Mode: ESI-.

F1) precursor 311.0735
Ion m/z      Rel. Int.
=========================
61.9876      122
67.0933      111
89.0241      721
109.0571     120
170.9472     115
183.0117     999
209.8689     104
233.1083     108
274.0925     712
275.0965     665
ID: Ion formula probably C11H17ClNO7-. What was isolated is the M+1 isotope of that ion. The spectrum may be mixed. Eluted at 3.0 min. CE 35.

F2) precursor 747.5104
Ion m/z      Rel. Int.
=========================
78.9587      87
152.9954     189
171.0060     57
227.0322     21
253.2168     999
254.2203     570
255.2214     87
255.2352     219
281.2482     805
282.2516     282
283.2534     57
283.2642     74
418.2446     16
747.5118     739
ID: Ion formula probably C40H74O10P-. Eluted at 1.0 min. CE 35.

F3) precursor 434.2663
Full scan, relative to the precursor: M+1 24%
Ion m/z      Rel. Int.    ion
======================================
50.9666      11
59.0132      39
79.0994      11
87.9720      20
121.1386     10
140.9749     31
202.0883     11
226.0977     11
374.2442     999          C21H32N3O3-
375.2480     90
401.3630     11
ID: Ion C23H36N3O5-, likely [M+CH3COO]- of C21H33N3O3; structure open. Class: Benzene and substituted derivatives. (p = 0.78). Eluted at 2.0 min. CE 35.
Possible structures for C21H33N3O3 [M+CH3COO]- (probability): CC(C)(C)C(=O)Nc1cc(NC(=O)C(C)(C)C)cc(NC(=O)C(C)(C)C)c1 31%; N-[3,5-bis(3-methylbutanoylamino)phenyl]-3-methylbutanamide, CC(C)CC(=O)Nc1cc(NC(=O)CC(C)C)cc(NC(=O)CC(C)C)c1 4%; something else 65%

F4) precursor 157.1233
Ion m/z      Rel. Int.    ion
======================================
59.0135      999          C2H3O2-
ID: Ion C9H17O2-, likely [M-H]- of C9H18O2; structure open. This scan alone may not settle the call. (p = 0.79) The spectrum may be mixed. Eluted at 1.6 min. CE 35.
Possible structures for C9H18O2 [M-H]- (probability): Heptyl acetate, CCCCCCCOC(C)=O 22%; something else 78%

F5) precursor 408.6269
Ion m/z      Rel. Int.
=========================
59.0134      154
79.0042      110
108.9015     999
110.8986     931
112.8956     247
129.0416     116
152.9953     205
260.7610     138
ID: Reads as inorganic or metal-containing ion. (p = 0.80). Eluted at 1.8 min. CE 35.

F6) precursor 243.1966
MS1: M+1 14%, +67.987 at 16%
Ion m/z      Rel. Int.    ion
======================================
59.0135      999          C2H3O2-
60.0168      29
61.9878      59
225.0247     25
239.8312     15
243.1963     51           precursor
ID: Tentatively hydroxytetradecanoate, CCCCCCCCCCCC(O)CC(=O)O or a related isomer (C14H28O3, [M-H]-). (p = 0.64). Eluted at 1.2 min. CE 35.
Possible structures for C14H28O3 [M-H]- (probability): hydroxytetradecanoate, CCCCCCCCCCCC(O)CC(=O)O 64%; something else 36%

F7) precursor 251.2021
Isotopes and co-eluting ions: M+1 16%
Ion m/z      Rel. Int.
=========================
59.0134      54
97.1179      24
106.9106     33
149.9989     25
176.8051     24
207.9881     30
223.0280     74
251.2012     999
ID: The ion is C16H27O2-. This ion alone may not settle the call. Eluted at 1.1 min. CE 35.

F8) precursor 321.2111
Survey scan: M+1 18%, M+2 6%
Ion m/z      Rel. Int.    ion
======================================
80.9648      401          HO3S-
96.9597      777          HO4S-
315.9898     24
321.2099     999          precursor
ID: Ion formula probably C16H33O4S-. This ion alone may not settle the call. (p = 0.78). Eluted at 1.0 min. CE 35.

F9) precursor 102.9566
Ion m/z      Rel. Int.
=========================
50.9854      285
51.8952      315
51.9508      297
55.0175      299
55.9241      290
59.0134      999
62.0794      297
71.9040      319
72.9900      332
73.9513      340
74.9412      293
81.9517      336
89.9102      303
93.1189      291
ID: Reads as inorganic or metal-containing ion. (p = 0.65). Eluted at 0.8 min. CE 35.

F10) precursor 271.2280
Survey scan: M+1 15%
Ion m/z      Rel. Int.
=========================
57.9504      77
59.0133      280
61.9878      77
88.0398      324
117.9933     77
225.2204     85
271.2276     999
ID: Ion formula probably C16H31O3-. Eluted at 1.2 min. CE 35.

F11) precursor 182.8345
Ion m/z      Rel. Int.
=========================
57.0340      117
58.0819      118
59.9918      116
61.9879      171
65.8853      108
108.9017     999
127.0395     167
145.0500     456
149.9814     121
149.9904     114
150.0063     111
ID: Not annotated. Eluted at 2.6 min. CE 35.

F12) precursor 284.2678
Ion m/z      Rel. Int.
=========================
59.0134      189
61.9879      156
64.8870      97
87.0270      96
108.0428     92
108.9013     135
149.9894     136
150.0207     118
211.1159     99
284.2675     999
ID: Ion formula probably C18H35O2-. What was isolated is the M+1 isotope of that ion. Eluted at 1.6 min. CE 35.

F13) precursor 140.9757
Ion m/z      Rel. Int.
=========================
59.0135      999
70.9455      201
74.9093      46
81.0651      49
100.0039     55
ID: No annotation. Eluted at 2.0 min. CE 35.

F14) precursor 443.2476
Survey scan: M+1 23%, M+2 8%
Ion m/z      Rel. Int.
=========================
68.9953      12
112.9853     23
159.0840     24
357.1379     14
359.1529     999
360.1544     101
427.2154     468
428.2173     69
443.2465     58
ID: Formula candidates: C23H39O6S- 0.74. If right, neutral C23H40O6S, [M-H]-. Under C23H39O6S-: assigned ions: 427.2154 C22H35O6S-, 359.1529 C17H27O6S-. Eluted at 1.1 min. CE 35.

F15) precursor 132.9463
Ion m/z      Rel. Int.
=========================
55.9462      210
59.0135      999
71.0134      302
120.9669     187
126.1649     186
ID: Not annotated. The spectrum may be mixed. Eluted at 3.0 min. CE 35.

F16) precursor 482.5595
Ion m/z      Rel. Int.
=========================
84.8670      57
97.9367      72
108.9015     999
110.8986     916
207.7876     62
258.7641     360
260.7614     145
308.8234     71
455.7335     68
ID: Reads as inorganic or metal-containing ion. (p = 0.80). Eluted at 1.7 min. CE 35.

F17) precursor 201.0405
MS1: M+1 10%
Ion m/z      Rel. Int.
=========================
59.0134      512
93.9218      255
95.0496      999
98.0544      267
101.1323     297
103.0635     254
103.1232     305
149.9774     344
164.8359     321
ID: Ion formula probably C8H9O6-. Much of the strong signal is not assigned to this ion. Eluted at 1.8 min. CE 35.

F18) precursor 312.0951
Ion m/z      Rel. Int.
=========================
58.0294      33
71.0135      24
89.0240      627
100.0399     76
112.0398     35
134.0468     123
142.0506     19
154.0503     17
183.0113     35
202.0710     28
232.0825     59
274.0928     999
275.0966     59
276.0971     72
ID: The ion is C11H14N5O6-. The spectrum may be mixed. Eluted at 2.9 min. CE 35.

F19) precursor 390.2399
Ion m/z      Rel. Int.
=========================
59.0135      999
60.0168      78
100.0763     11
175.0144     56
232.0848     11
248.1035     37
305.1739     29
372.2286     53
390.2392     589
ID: Formula candidates: C21H32N3O4- 0.96. If right, neutral C21H33N3O4, [M-H]-. Under C21H32N3O4-: peaks explained: 372.2286 C21H30N3O3-, 59.0135 C2H3O2-. The spectrum may be mixed. Eluted at 1.1 min. CE 35.

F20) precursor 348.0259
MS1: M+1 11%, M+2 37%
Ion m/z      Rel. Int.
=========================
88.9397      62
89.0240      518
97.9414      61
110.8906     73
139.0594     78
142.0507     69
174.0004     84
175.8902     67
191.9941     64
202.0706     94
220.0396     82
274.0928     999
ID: Unknown. Eluted at 3.0 min. CE 35.

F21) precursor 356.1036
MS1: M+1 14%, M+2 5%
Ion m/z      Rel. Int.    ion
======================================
59.0135      140          C2H3O2-
72.0060      26
72.9030      26
94.9018      26
108.9013     117
110.8985     54
115.9329     25
134.0468     999          C5H4N5- deprotonated adenine
165.0926     26
296.0831     34
ID: Likely 5'-methylthioadenosine, CSCC1OC(n2cnc3c(N)ncnc32)C(O)C1O (C11H15N5O3S, [M+CH3COO]-). (p = 0.79). Eluted at 1.5 min. CE 35.
Possible structures for C11H15N5O3S [M+CH3COO]- (probability): 5'-methylthioadenosine, CSCC1OC(n2cnc3c(N)ncnc32)C(O)C1O 79%; something else 21%

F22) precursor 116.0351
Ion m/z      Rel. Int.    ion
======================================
59.0135      999          C2H3O2-
72.0450      420          C3H6NO-
86.8698      187
98.0243      455          C4H4NO2-
99.9253      416
ID: Ion C4H6NO3-, likely [M-H]- of C4H7NO3; structure open. (p = 0.72) The spectrum may be mixed. Eluted at 2.5 min. CE 35.
Possible structures for C4H7NO3 [M-H]- (probability): 4-nitrosobutanoic acid, O=NCCCC(=O)O 15%; Succinamic acid, NC(=O)CCC(=O)O 3%; something else 82%

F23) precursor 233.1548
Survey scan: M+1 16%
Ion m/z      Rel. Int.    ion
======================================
59.0135      568          C2H3O2-
100.0036     88
150.0950     80
154.9468     110
161.0600     158          C10H9O2-
192.0711     85
197.1854     79
214.9135     96
233.1541     999          precursor
ID: Ion formula probably C15H21O2-. This ion alone may not settle the call. (p = 0.74). Eluted at 1.6 min. CE 35.

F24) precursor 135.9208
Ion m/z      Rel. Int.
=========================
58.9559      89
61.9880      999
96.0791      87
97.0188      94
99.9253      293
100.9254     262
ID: Reads as inorganic or metal-containing ion. (p = 0.80) The spectrum may be mixed. Eluted at 1.7 min. CE 35.

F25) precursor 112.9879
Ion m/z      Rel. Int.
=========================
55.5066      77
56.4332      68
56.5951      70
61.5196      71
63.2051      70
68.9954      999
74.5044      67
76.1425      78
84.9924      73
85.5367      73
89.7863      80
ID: Ion formula probably C4HO4-. Possibly formed in the source. The spectrum may be mixed. Eluted at 1.3 min. CE 35.

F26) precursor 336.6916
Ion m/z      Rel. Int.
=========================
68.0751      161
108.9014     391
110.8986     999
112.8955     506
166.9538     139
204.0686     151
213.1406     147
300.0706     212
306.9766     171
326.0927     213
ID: Reads as inorganic or metal-containing ion. (p = 0.80). Eluted at 1.8 min. CE 35.

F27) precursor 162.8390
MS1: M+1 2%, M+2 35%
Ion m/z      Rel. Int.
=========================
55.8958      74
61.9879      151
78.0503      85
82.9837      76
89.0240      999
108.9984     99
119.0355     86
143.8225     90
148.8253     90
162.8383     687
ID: Not annotated. Eluted at 2.8 min. CE 35.

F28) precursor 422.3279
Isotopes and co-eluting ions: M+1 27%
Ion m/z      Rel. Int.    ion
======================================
59.0135      999          C2H3O2-
95.8852      126
142.9743     173
153.8072     149
ID: Ion formula probably C25H44NO4-. (p = 0.64). Eluted at 1.5 min. CE 35.

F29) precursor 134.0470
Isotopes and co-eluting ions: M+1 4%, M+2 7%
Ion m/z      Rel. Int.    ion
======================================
65.0032      257
107.0357     345          C4H3N4-
134.0464     999          precursor
ID: Ion C5H4N5-, likely [M-H]- of C5H5N5; structure open. This scan alone may not settle the call. (p = 0.91). Eluted at 1.5 min. CE 35.
Possible structures for C5H5N5 [M-H]- (probability): Adenine, Nc1nc[nH]c2ncnc1-2 46%; something else 54%

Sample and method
Species: Vibrio cholerae
Mass spectrometer: Thermo Fusion Orbitrap
Sample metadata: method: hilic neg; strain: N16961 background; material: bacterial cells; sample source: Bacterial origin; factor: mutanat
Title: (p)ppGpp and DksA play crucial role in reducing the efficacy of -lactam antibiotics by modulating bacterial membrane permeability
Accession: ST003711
